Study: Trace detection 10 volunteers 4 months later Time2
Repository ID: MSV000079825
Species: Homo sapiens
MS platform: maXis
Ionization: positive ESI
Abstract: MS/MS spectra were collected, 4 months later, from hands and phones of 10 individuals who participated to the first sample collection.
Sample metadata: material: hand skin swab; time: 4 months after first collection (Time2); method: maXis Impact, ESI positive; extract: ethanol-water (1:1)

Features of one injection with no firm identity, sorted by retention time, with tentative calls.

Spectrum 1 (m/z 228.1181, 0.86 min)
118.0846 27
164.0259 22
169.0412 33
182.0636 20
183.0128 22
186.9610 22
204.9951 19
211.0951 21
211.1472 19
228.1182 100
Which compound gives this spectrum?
Ion formula probably C9H19NNaO4+. This ion alone may not settle the call. Some main peaks are unassigned, so the spectrum may be mixed.

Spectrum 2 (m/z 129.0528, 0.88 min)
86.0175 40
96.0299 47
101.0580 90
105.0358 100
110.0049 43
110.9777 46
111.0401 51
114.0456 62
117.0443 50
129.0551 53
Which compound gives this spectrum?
Ion formula probably C6H9O3+. This scan alone may not settle the call. Some main peaks are unassigned, so the spectrum may be mixed.

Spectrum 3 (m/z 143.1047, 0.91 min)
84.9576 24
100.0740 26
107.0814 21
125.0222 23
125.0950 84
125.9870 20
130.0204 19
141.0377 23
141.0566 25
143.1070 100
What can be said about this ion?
Ion formula probably C8H15O2+. This scan alone may not settle the call.

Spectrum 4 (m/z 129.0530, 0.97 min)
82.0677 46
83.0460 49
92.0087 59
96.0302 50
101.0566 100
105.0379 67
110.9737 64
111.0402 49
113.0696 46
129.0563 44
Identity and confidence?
Ion formula probably C6H9O3+. This scan alone may not settle the call. Some main peaks are unassigned, so the spectrum may be mixed.

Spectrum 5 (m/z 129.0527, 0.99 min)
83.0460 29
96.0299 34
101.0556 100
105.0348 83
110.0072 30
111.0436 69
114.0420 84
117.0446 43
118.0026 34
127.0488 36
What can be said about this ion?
Ion formula probably C6H9O3+. This scan alone may not settle the call. Some main peaks are unassigned, so the spectrum may be mixed.

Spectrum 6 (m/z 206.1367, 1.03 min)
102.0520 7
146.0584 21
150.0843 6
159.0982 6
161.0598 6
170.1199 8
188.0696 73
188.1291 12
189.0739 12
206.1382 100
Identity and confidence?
Ion formula probably C9H20NO4+. This scan alone may not settle the call.

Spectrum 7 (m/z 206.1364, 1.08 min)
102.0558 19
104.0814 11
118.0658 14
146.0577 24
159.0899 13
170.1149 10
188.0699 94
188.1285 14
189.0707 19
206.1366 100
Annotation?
Ion formula probably C9H20NO4+. This scan alone may not settle the call.

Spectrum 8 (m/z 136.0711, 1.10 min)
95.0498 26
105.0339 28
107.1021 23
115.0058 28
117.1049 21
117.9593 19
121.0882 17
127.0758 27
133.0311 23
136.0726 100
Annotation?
Ion formula probably C6H11NNaO+. This ion alone may not settle the call.

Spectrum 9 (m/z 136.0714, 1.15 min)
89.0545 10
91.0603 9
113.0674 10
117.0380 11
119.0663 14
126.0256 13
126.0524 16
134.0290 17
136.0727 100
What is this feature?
Ion formula probably C6H11NNaO+. This ion alone may not settle the call.

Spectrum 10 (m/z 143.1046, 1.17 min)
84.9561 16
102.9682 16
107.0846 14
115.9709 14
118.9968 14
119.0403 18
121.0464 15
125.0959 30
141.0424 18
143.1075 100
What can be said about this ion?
Ion formula probably C8H15O2+. This scan alone may not settle the call.

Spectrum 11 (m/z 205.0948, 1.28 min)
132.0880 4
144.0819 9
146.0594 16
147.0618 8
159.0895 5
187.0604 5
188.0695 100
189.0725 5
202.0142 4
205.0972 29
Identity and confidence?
[M+H]+ of C11H12N2O2, probably Tryptophan, NC(Cc1c[nH]c2ccccc12)C(=O)O. Likely class: Indoles and derivatives. Confidence 0.80.
Possible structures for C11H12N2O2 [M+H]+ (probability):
Tryptophan, NC(Cc1c[nH]c2ccccc12)C(=O)O: 80%
something else: 20%
Annotated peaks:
144.0819 = C10H10N+ (loss of CH3NO2)
146.0594 = C9H8NO+ (loss of C2H5NO)
188.0695 = C11H10NO2+ (loss of NH3)
205.0972 = C11H13N2O2+ (precursor)

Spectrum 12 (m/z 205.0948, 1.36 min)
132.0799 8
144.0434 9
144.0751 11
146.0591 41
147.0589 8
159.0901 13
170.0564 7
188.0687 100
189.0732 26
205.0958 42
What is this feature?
[M+H]+ of C11H12N2O2, probably Tryptophan, NC(Cc1c[nH]c2ccccc12)C(=O)O. Likely class: Indoles and derivatives. Confidence 0.88.
Possible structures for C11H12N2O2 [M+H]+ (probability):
Tryptophan, NC(Cc1c[nH]c2ccccc12)C(=O)O: 88%
something else: 12%
Annotated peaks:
132.0799 = C9H10N+ from *Cc1c[nH]c2ccccc12
144.0434 = C9H6NO+ (loss of C2H7NO)
146.0591 = C9H8NO+ (loss of C2H5NO)
159.0901 = C10H11N2+ tryptophan immonium
188.0687 = C11H10NO2+ (loss of NH3)
205.0958 = C11H13N2O2+ (precursor)

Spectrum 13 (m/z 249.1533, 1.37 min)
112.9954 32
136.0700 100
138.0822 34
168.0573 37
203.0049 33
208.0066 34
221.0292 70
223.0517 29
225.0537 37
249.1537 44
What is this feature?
Ion formula probably C12H22N2NaO2+. This scan alone may not settle the call. Some main peaks are unassigned, so the spectrum may be mixed.

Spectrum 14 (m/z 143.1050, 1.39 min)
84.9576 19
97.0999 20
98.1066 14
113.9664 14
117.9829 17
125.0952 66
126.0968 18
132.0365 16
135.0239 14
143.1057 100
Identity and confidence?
Ion formula probably C8H15O2+. This scan alone may not settle the call.

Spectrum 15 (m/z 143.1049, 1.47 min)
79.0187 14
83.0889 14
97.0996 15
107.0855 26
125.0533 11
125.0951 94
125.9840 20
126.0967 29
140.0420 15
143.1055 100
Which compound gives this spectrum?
Ion formula probably C8H15O2+. This scan alone may not settle the call. Confidence 0.89.
Possible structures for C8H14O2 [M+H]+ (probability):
CCCC1CCCC(=O)O1: 10%
1-(2-hydroxy-1-methylcyclopentyl)ethanone, CC(=O)C1(C)CCCC1O: 7%
gamma-Octanolactone, CCCCC1CCC(=O)O1: 5%
something else: 78%
Annotated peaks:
97.0996 = C7H13+ (loss of CH2O2)
107.0855 = C8H11+ (loss of 2 H2O)
125.0951 = C8H13O+ (loss of H2O)
143.1055 = C8H15O2+ (precursor)
